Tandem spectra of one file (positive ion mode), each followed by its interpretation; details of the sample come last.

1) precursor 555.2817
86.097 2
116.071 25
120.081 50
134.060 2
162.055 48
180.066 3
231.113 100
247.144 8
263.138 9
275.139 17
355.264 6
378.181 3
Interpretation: C29H39N4O7+; most likely C29H38N4O7 as [M+H]+. No structure assigned. Retention time: 285 s.
Ranked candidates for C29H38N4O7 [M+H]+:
- CC(C)CC(N)C(=O)NC(C(=O)NC(Cc1ccccc1)C(=O)N1CCCC1C(=O)O)C(O)c1ccc(O)cc1 (in silico) (0.14)
- CC(C)CC(NC(=O)C(N)C(O)c1ccc(O)cc1)C(=O)NC(Cc1ccccc1)C(=O)N1CCCC1C(=O)O (in silico) (0.03)
- not listed (0.83)
Fragment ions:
- m/z 116.071 C5H10NO2+
- m/z 120.081 C8H10N+
- m/z 162.055 C9H8NO2+
- m/z 231.113 C13H15N2O2+
- m/z 247.144 C14H19N2O2+
- m/z 355.264 C24H35O2+

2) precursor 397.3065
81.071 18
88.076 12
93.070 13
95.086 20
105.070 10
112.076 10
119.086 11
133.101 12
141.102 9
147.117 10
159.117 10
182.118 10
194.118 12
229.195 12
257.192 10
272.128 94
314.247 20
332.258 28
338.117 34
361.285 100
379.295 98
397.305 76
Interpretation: Ion formula probably C22H41N2O4+. Retention time: 287 s.

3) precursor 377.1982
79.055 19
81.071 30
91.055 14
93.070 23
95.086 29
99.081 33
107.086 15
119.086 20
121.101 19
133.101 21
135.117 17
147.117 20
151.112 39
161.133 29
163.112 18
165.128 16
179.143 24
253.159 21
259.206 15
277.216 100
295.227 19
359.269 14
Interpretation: Candidate ion formulas, none certain: C20H30N2O3P+ (score 0.86, explains 90%). If right, neutral C20H29N2O3P, [M+H]+. If C20H30N2O3P+: main product ions: 161.133 C12H17+, 147.117 C11H15+, 135.117 C10H15+, 133.101 C10H13+, 121.101 C9H13+, 119.086 C9H11+, 107.086 C8H11+, 95.086 C7H11+, 93.070 C7H9+, 91.055 C7H7+, 81.071 C6H9+, 79.055 C6H7+. Retention time: 287 s.

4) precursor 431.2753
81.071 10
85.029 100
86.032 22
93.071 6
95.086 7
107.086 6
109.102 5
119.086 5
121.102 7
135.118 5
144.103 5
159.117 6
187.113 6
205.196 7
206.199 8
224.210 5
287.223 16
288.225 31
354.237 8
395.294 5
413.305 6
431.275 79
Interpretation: Ion formula probably C24H40NaO5+. A better scan would help confirm this. Retention time: 289 s.
Fragment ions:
- m/z 81.071 C6H9+
- m/z 85.029 C4H5O2+
- m/z 93.071 C7H9+
- m/z 95.086 C7H11+
- m/z 107.086 C8H11+
- m/z 109.102 C8H13+
- m/z 119.086 C9H11+
- m/z 121.102 C9H13+
- m/z 135.118 C10H15+
- m/z 159.117 C12H15+
- m/z 187.113 C13H15O+
- m/z 205.196 C15H25+
- m/z 287.223 C16H31O4+ (loss of C8H9NaO)
- m/z 431.275 precursor

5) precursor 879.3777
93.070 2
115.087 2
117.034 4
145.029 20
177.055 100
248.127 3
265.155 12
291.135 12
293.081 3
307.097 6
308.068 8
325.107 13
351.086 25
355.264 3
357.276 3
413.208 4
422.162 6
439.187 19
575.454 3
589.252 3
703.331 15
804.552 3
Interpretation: C48H55N4O12+; most likely C48H54N4O12 as [M+H]+. No structure assigned. Retention time: 289 s.
Fragment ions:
- m/z 117.034 C8H5O+
- m/z 145.029 C9H5O2+
- m/z 177.055 C10H9O3+
- m/z 265.155 C14H21N2O3+
- m/z 291.135 C15H19N2O4+
- m/z 307.097 C19H15O4+
- m/z 308.068 C16H10N3O4+
- m/z 325.107 C19H17O5+
- m/z 351.086 C20H15O6+
- m/z 413.208 C23H29N2O5+
- m/z 422.162 C24H24NO6+
- m/z 439.187 C24H27N2O6+

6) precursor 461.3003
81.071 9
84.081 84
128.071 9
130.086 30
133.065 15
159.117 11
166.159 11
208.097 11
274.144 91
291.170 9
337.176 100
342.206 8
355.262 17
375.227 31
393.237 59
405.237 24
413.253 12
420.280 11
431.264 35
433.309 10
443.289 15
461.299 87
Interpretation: Candidate ion formulas, none certain: C26H41N2O5+ (score 0.84, explains 52%). If right, neutral C26H40N2O5, [M+H]+. If C26H41N2O5+: main product ions: 337.176 C17H25N2O5+, 291.170 C16H23N2O3+, 274.144 C16H20NO3+, 208.097 C11H14NO3+, 166.159 C11H20N+, 159.117 C12H15+, 133.065 C9H9O+, 130.086 C6H12NO2+, 128.071 C6H10NO2+, 84.081 C5H10N+, 81.071 C6H9+. Retention time: 289 s.

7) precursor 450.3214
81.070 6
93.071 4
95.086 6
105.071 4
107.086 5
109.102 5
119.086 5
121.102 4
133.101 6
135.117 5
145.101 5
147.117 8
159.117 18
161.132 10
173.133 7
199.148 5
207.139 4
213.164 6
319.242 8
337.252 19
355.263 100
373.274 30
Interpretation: C26H44NO5+; most likely C26H40O5 as [M+NH4]+. No structure assigned. Likely class: Steroids and steroid derivatives. Retention time: 290 s.
Ranked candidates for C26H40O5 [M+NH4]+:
- CC(=O)OC1CCC2(C)C(CC(=O)C3C2CCC2(C)C(C(C)CCC(=O)O)CCC32)C1 (0.10)
- CC(=O)OC1CCC2(C)C(C1)C(=O)CC1C2CCC2(C)C(C(C)CCC(=O)O)CCC12 (in silico) (0.04)
- not listed (0.86)
Fragment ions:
- m/z 81.070 C6H9+
- m/z 93.071 C7H9+
- m/z 95.086 C7H11+
- m/z 105.071 C8H9+
- m/z 107.086 C8H11+
- m/z 109.102 C8H13+
- m/z 119.086 C9H11+
- m/z 121.102 C9H13+
- m/z 133.101 C10H13+
- m/z 135.117 C10H15+
- m/z 145.101 C11H13+
- m/z 147.117 C11H15+
- m/z 159.117 C12H15+
- m/z 161.132 C12H17+
- m/z 173.133 C13H17+
- m/z 199.148 C15H19+
- m/z 213.164 C16H21+
- m/z 355.263 C24H35O2+ (loss of C2H9NO3)
- m/z 373.274 C24H37O3+ (loss of C2H7NO2)

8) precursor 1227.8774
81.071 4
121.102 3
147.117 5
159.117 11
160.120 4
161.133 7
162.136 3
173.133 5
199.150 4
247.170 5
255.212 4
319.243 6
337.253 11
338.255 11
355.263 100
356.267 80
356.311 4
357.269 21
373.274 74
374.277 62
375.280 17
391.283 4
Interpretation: Fragments with one fitting formula: 173.133 C13H17+, 161.133 C12H17+, 159.117 C12H15+. Retention time: 290 s.

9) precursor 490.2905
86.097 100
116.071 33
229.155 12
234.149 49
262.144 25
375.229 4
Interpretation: C26H40N3O6+; most likely C26H39N3O6 as [M+H]+. No structure assigned. Likely class: Carboxylic acids and derivatives. Retention time: 292 s.
Fragment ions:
- m/z 86.097 C5H12N+
- m/z 116.071 C5H10NO2+
- m/z 229.155 C11H21N2O3+
- m/z 234.149 C14H20NO2+
- m/z 262.144 C15H20NO3+
- m/z 375.229 C21H31N2O4+ (loss of C5H9NO2)

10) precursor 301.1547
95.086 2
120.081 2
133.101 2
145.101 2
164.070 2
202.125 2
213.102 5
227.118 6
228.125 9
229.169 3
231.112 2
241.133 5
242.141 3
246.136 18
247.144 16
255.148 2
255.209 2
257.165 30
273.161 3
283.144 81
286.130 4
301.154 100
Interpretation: C17H21N2O3+; most likely C17H20N2O3 as [M+H]+. No structure assigned. Retention time: 293 s.
Ranked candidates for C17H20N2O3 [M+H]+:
- C=CC1=C(C)C(=O)NC1=Cc1[nH]c(C)c(CCC(=O)O)c1C (0.16)
- not listed (0.84)
Fragment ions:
- m/z 213.102 C13H13N2O+ (loss of C4H8O2)
- m/z 227.118 C14H15N2O+ (loss of C3H6O2)
- m/z 241.133 C15H17N2O+ (loss of C2H4O2)
- m/z 246.136 C14H18N2O2+•
- m/z 247.144 C14H19N2O2+ (loss of C3H2O)
- m/z 257.165 C16H21N2O+ (loss of CO2)
- m/z 273.161 C16H21N2O2+ (loss of CO)
- m/z 283.144 C17H19N2O2+ (loss of H2O)
- m/z 301.154 precursor

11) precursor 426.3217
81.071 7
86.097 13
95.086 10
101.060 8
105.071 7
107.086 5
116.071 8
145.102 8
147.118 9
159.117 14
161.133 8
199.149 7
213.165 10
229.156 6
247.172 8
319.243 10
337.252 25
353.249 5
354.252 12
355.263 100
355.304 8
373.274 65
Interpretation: Composition C24H44NO5+; not identified further. Retention time: 293 s.

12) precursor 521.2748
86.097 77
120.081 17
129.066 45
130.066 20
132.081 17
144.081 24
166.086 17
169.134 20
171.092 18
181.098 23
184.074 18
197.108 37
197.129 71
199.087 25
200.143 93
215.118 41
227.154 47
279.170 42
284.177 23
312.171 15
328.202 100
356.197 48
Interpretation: Fragments with one fitting formula: 171.092 C11H11N2+, 169.134 C9H17N2O+, 132.081 C9H10N+, 130.066 C9H8N+, 129.066 C5H9N2O2+, 120.081 C8H10N+, 86.097 C5H12N+. Commonly read as 130.066 (indole methylene), 120.081 (phenylalanine immonium), though other structures fit. Retention time: 293 s.

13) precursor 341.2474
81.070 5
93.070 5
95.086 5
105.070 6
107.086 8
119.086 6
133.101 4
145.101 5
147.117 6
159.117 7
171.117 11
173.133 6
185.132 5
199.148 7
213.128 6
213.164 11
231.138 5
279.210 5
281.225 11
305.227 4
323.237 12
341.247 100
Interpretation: C23H33O2+; most likely C23H36O4 as [M+H-2H2O]+. No structure assigned. Likely class: Steroids and steroid derivatives. Retention time: 293 s.
Ranked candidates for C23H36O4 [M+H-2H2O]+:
- CC(CC(=O)O)C1CCC2C3C=CC4CC(O)CCC4(C)C3CC(O)C12C (0.08)
- CC(CC(=O)O)C1C=CC2C3C(O)CC4CC(O)CCC4(C)C3CCC12C (in silico) (0.03)
- not listed (0.89)
Fragment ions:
- m/z 81.070 C6H9+
- m/z 93.070 C7H9+
- m/z 95.086 C7H11+
- m/z 105.070 C8H9+
- m/z 107.086 C8H11+
- m/z 119.086 C9H11+
- m/z 133.101 C10H13+
- m/z 145.101 C11H13+ (loss of C12H20O2)
- m/z 147.117 C11H15+ (loss of C12H18O2)
- m/z 159.117 C12H15+ (loss of C11H18O2)
- m/z 171.117 C13H15+ (loss of C10H18O2)
- m/z 173.133 C13H17+ (loss of C10H16O2)
- m/z 185.132 C14H17+ (loss of C9H16O2)
- m/z 199.148 C15H19+ (loss of C8H14O2)
- m/z 213.128 C15H17O+ (loss of C8H16O)
- m/z 213.164 C16H21+ (loss of C7H12O2)
- m/z 231.138 C15H19O2+ (loss of C8H14)
- m/z 305.227 C23H29+ (loss of 2 H2O)
- m/z 341.247 precursor

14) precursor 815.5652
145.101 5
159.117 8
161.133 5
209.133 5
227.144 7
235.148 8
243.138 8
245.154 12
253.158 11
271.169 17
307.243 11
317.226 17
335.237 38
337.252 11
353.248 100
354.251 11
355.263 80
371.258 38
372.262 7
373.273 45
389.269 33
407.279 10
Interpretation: Fragments with one fitting formula: 161.133 C12H17+, 159.117 C12H15+, 145.101 C11H13+. Retention time: 295 s.

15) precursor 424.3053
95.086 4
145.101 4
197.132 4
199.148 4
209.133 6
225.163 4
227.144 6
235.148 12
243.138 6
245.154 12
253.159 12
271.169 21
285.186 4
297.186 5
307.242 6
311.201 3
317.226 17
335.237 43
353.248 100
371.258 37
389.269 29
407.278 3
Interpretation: [M+NH4]+ of C24H38O5; best candidate, uncertain: 7-Ketodeoxycholic acid, CC(CCC(=O)O)C1CCC2C3C(=O)CC4CC(O)CCC4(C)C3CC(O)C12C. Likely class: Steroids and steroid derivatives. Retention time: 295 s.
Ranked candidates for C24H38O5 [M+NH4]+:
- 7-Ketodeoxycholic acid, CC(CCC(=O)O)C1CCC2C3C(=O)CC4CC(O)CCC4(C)C3CC(O)C12C (0.66)
- not listed (0.34)
Fragment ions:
- m/z 209.133 C16H17+
- m/z 227.144 C16H19O+ (loss of C8H23NO4)
- m/z 335.237 C24H31O+ (loss of H11NO4)
- m/z 353.248 C24H33O2+ (loss of H9NO3)
- m/z 371.258 C24H35O3+ (loss of 2 H2O + NH3)
- m/z 389.269 C24H37O4+ (loss of H2O + NH3)

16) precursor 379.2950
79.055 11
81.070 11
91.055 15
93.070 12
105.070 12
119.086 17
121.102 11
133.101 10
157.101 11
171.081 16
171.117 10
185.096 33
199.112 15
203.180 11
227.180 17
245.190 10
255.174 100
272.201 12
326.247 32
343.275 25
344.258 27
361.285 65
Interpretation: C22H39N2O3+; most likely C22H38N2O3 as [M+H]+. No structure assigned. Retention time: 297 s.
Fragment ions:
- m/z 79.055 C6H7+
- m/z 81.070 C6H9+
- m/z 91.055 C7H7+
- m/z 93.070 C7H9+
- m/z 105.070 C8H9+
- m/z 119.086 C9H11+
- m/z 121.102 C9H13+
- m/z 133.101 C10H13+
- m/z 157.101 C12H13+
- m/z 171.081 C12H11O+
- m/z 171.117 C13H15+
- m/z 185.096 C13H13O+ (loss of C9H26N2O2)
- m/z 199.112 C14H15O+ (loss of C8H24N2O2)
- m/z 203.180 C15H23+ (loss of C7H16N2O3)
- m/z 245.190 C17H25O+ (loss of C5H14N2O2)
- m/z 343.275 C22H35N2O+ (loss of 2 H2O)
- m/z 344.258 C22H34NO2+ (loss of H2O + NH3)
- m/z 361.285 C22H37N2O2+ (loss of H2O)

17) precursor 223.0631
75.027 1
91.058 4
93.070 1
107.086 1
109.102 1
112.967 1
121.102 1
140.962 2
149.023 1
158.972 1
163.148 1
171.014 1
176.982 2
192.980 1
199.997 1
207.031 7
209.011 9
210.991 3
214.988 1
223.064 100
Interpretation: Probably not a sample metabolite as such: chromium adduct ion, CrC7H18NO2Na+. Retention time: 297 s.

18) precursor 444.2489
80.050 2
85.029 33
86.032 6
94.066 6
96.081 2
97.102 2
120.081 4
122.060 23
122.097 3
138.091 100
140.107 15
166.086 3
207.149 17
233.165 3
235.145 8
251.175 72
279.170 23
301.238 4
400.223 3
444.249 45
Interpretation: Candidate ion formulas, none certain: C24H34N3O5+ (score 0.80, explains 91%). If right, neutral C24H33N3O5, [M+H]+. If C24H34N3O5+: main product ions: 279.170 C15H23N2O3+, 251.175 C14H23N2O2+, 235.145 C13H19N2O2+, 207.149 C12H19N2O+, 140.107 C8H14NO+, 138.091 C8H12NO+, 122.060 C7H8NO+, 120.081 C8H10N+, 94.066 C6H8N+, 85.029 C4H5O2+. Retention time: 299 s.

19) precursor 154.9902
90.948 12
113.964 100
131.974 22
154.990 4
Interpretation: Reads as inorganic or metal-containing ion. Retention time: 303 s.

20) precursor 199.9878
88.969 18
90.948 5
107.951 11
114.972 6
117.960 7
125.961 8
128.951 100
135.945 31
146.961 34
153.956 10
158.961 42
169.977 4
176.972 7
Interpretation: Reads as inorganic or metal-containing ion. Retention time: 304 s.

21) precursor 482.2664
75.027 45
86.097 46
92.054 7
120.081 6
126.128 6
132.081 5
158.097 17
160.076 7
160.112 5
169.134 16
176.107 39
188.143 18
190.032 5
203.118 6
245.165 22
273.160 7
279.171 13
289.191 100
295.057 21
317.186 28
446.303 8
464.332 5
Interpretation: Fragments with one fitting formula: 169.134 C9H17N2O+, 160.112 C11H14N+, 158.097 C11H12N+, 132.081 C9H10N+, 126.128 C8H16N+, 120.081 C8H10N+, 86.097 C5H12N+. Commonly read as 86.097 (leucine or isoleucine immonium), though other structures fit. Retention time: 305 s.

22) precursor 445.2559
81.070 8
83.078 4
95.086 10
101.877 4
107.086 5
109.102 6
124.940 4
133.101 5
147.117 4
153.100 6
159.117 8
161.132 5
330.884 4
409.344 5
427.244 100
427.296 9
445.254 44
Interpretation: C24H38NaO6+; most likely C24H38O6 as [M+Na]+. No structure assigned. Retention time: 305 s.

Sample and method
Species: Mus musculus
Acquired on: Q Exactive
Treatment: normal diet (control)
Method: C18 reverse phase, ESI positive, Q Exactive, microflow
Material: feces
Health: healthy
Time: day 0
Diet phase: returned to normal diet
Extract: methanol-water (4:1)
Study: 09182020 Mouse diet study microflow
Accession: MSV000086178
